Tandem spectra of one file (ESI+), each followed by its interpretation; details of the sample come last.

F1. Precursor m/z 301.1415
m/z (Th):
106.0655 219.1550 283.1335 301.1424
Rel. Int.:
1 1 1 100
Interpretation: Tentative composition C16H22NaO4+. This scan alone may not settle the call. tR 544 s. CE 30.

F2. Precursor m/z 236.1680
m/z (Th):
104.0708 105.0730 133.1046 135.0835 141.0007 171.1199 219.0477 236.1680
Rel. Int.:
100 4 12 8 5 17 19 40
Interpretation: Small ions: 104.0708 C4H10NO2+. Formula candidates: C11H26NO2S+ 0.37. tR 547 s. CE 30.

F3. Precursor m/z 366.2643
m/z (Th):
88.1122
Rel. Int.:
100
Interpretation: Tentative composition C21H36NO4+. tR 547 s. CE 30.
Annotated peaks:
- 88.1122 C5H14N+

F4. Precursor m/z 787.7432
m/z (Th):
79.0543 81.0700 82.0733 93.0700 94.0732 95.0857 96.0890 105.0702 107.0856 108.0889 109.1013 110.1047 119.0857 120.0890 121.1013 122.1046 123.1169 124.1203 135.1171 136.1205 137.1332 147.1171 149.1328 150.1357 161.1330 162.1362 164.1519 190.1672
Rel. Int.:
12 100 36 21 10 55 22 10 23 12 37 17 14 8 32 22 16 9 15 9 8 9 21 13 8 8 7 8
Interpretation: Small ions: 161.1330 C12H17+, 149.1328 C11H17+, 147.1171 C11H15+, 119.0857 C9H11+, 109.1013 C8H13+, 107.0856 C8H11+, 105.0702 C8H9+, 95.0857 C7H11+, 93.0700 C7H9+, 81.0700 C6H9+, 79.0543 C6H7+. tR 548 s. CE 30.

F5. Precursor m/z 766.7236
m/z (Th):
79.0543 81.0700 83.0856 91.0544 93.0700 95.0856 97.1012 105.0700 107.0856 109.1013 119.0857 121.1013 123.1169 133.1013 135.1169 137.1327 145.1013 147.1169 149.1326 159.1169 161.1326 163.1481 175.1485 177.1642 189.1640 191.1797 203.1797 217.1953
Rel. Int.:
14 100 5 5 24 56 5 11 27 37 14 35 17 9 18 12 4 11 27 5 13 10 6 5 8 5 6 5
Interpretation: Small ions: 163.1481 C12H19+, 161.1326 C12H17+, 159.1169 C12H15+, 149.1326 C11H17+, 147.1169 C11H15+, 137.1327 C10H17+, 133.1013 C10H13+, 119.0857 C9H11+, 109.1013 C8H13+, 107.0856 C8H11+, 105.0700 C8H9+, 95.0856 C7H11+, 93.0700 C7H9+, 91.0544 C7H7+, 83.0856 C6H11+, 81.0700 C6H9+, 79.0543 C6H7+. tR 548 s. CE 30.

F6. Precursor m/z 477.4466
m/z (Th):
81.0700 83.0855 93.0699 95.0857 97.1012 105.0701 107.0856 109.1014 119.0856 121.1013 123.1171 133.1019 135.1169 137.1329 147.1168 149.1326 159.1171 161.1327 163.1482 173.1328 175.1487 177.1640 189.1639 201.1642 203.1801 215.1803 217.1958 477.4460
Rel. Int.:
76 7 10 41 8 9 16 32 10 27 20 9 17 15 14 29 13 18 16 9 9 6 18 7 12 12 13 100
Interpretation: Formula candidates: C35H57+ 0.89. If C35H57+: main product ions: 217.1958 C16H25+, 215.1803 C16H23+, 203.1801 C15H23+, 201.1642 C15H21+, 189.1639 C14H21+, 177.1640 C13H21+, 175.1487 C13H19+, 173.1328 C13H17+, 163.1482 C12H19+, 161.1327 C12H17+, 159.1171 C12H15+, 149.1326 C11H17+, 147.1168 C11H15+, 137.1329 C10H17+, 133.1019 C10H13+, 119.0856 C9H11+, 109.1014 C8H13+, 107.0856 C8H11+, 105.0701 C8H9+, 97.1012 C7H13+, 95.0857 C7H11+, 93.0699 C7H9+, 83.0855 C6H11+, 81.0700 C6H9+. tR 549 s. CE 30.

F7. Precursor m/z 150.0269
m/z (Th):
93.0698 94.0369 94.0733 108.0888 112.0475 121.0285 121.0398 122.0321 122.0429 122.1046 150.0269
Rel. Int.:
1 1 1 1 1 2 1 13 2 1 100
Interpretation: Composition C8H5O3+; not identified further. The selected precursor is its M+1 isotope peak. tR 549 s. CE 30.

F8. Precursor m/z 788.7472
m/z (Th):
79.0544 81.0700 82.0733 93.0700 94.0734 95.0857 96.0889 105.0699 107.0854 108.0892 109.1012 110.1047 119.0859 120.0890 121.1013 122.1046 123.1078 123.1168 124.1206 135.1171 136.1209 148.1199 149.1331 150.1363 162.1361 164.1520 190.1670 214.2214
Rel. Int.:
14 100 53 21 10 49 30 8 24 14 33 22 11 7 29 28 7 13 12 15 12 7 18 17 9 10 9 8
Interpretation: Small ions: 149.1331 C11H17+, 119.0859 C9H11+, 109.1012 C8H13+, 107.0854 C8H11+, 105.0699 C8H9+, 95.0857 C7H11+, 93.0700 C7H9+, 81.0700 C6H9+, 79.0544 C6H7+. tR 550 s. CE 30.

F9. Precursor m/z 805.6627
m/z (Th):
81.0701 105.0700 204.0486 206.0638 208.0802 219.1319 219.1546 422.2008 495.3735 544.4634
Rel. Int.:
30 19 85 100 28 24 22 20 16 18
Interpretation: Small ions: 105.0700 C8H9+, 81.0701 C6H9+. tR 550 s. CE 30.

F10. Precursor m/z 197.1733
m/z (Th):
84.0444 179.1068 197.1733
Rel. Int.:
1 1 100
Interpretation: Composition C12H22NO+; not identified further. The selected precursor is its M+1 isotope peak. tR 551 s. CE 30.

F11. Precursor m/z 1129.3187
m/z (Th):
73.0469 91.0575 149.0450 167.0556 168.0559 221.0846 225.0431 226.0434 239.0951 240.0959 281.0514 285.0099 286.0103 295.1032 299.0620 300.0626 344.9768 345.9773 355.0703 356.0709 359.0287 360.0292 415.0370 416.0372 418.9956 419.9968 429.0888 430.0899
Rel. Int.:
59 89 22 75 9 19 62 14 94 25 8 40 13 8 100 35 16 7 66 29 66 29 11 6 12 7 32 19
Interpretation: Reads as siloxane background ion. tR 553 s. CE 30.

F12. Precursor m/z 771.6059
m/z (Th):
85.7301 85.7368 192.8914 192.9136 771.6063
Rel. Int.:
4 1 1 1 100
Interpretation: Tentative composition C53H80NaO2+. Another ion of the same compound would help confirm this. tR 555 s. CE 30.

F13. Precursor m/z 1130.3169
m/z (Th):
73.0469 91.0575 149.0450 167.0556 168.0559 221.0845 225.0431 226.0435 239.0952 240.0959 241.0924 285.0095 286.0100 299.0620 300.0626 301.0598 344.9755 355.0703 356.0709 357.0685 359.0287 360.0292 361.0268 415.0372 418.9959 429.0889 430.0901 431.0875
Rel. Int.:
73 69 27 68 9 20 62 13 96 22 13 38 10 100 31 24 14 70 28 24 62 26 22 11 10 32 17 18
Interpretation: Reads as siloxane background ion. tR 555 s. CE 30.

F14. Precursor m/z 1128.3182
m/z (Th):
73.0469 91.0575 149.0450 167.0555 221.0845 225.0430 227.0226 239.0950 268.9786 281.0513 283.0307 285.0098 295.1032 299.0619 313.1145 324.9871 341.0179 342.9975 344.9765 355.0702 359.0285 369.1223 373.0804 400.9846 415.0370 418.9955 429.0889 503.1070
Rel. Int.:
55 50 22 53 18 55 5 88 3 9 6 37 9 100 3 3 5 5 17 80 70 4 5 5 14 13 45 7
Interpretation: Reads as siloxane background ion. tR 555 s. CE 30.

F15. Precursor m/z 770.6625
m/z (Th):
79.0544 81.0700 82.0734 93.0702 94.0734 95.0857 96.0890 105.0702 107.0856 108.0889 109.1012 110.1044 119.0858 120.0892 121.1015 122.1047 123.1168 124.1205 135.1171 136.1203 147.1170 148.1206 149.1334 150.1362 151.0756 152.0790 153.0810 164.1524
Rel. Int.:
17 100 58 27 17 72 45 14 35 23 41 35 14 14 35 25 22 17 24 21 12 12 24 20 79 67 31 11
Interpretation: Small ions: 151.0756 C9H11O2+, 147.1170 C11H15+, 119.0858 C9H11+, 109.1012 C8H13+, 107.0856 C8H11+, 105.0702 C8H9+, 95.0857 C7H11+, 93.0702 C7H9+, 81.0700 C6H9+, 79.0544 C6H7+. tR 557 s. CE 30.

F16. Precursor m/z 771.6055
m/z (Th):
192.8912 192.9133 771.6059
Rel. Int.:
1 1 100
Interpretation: Tentative composition C53H80NaO2+. Another ion of the same compound would help confirm this. tR 557 s. CE 30.

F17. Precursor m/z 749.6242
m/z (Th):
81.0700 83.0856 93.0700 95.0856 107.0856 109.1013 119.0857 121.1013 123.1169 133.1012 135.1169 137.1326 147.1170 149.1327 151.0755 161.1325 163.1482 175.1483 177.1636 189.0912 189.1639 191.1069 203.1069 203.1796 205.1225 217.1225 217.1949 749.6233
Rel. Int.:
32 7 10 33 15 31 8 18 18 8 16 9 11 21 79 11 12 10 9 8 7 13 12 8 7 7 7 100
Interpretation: Tentative composition C53H81O2+. Class: Prenol lipids. tR 558 s. CE 30.
Chance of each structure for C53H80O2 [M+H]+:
- Plastoquinone, CC(C)=CCCC(C)=CCCC(C)=CCCC(C)=CCCC(C)=CCCC(C)=CCCC(C)=CCCC(C)=CCCC(C)=CCC1=CC(=O)C(C)=C(C)C1=O (23%)
- CC(C)=CCCC(C)=CCCC(C)=CCCC(C)=CCCC(C)=CCCC=C(C)CCC(C)=CCCC(C)=CCCC(C)=CCC1=CC(=O)C(C)=C(C)C1=O (4%)
- other (73%)
Annotated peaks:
- 81.0700 C6H9+
- 83.0856 C6H11+
- 93.0700 C7H9+
- 95.0856 C7H11+
- 107.0856 C8H11+
- 109.1013 C8H13+
- 119.0857 C9H11+
- 133.1012 C10H13+
- 137.1326 C10H17+
- 147.1170 C11H15+
- 149.1327 C11H17+
- 151.0755 C9H11O2+
- 161.1325 C12H17+
- 163.1482 C12H19+
- 175.1483 C13H19+
- 177.1636 C13H21+
- 189.0912 C12H13O2+
- 189.1639 C14H21+
- 191.1069 C12H15O2+
- 203.1069 C13H15O2+
- 203.1796 C15H23+
- 205.1225 C13H17O2+
- 217.1225 C14H17O2+
- 217.1949 C16H25+
- 749.6233 C53H81O2+ precursor

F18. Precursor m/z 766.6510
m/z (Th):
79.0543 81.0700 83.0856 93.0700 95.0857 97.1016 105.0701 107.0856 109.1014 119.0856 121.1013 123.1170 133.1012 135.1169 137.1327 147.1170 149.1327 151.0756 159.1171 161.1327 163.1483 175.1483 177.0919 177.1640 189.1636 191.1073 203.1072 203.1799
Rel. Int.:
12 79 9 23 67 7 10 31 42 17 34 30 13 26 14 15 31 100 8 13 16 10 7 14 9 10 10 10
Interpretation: Tentatively Plastoquinone, CC(C)=CCCC(C)=CCCC(C)=CCCC(C)=CCCC(C)=CCCC(C)=CCCC(C)=CCCC(C)=CCCC(C)=CCC1=CC(=O)C(C)=C(C)C1=O (C53H80O2, [M+NH4]+). Class: Prenol lipids. tR 559 s. CE 30.
Chance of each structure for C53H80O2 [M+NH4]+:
- Plastoquinone, CC(C)=CCCC(C)=CCCC(C)=CCCC(C)=CCCC(C)=CCCC(C)=CCCC(C)=CCCC(C)=CCCC(C)=CCC1=CC(=O)C(C)=C(C)C1=O (67%)
- other (33%)
Annotated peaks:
- 79.0543 C6H7+
- 81.0700 C6H9+
- 83.0856 C6H11+
- 93.0700 C7H9+
- 95.0857 C7H11+
- 97.1016 C7H13+
- 105.0701 C8H9+
- 107.0856 C8H11+
- 109.1014 C8H13+
- 119.0856 C9H11+
- 133.1012 C10H13+
- 137.1327 C10H17+
- 147.1170 C11H15+
- 149.1327 C11H17+
- 151.0756 C9H11O2+
- 159.1171 C12H15+
- 161.1327 C12H17+
- 163.1483 C12H19+
- 175.1483 C13H19+
- 177.0919 C11H13O2+
- 177.1640 C13H21+
- 189.1636 C14H21+
- 191.1073 C12H15O2+
- 203.1072 C13H15O2+
- 203.1799 C15H23+

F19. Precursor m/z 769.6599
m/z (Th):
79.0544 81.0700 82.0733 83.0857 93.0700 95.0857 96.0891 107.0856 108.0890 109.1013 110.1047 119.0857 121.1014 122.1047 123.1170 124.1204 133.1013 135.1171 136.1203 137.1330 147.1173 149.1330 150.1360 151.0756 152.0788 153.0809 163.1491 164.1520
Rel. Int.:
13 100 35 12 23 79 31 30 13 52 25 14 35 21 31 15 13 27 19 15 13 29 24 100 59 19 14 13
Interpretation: Small ions: 151.0756 C9H11O2+, 149.1330 C11H17+, 147.1173 C11H15+, 137.1330 C10H17+, 133.1013 C10H13+, 119.0857 C9H11+, 109.1013 C8H13+, 107.0856 C8H11+, 95.0857 C7H11+, 93.0700 C7H9+, 83.0857 C6H11+, 81.0700 C6H9+, 79.0544 C6H7+. tR 559 s. CE 30.

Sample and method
Organism or sample type: Arabidopsis thaliana
Mass spectrometer: Thermo Q Exactive HF hybrid Orbitrap
Sample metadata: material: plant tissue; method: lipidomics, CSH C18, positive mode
Project: Arabidopsis Nit1 knockout metabolomics
Accession: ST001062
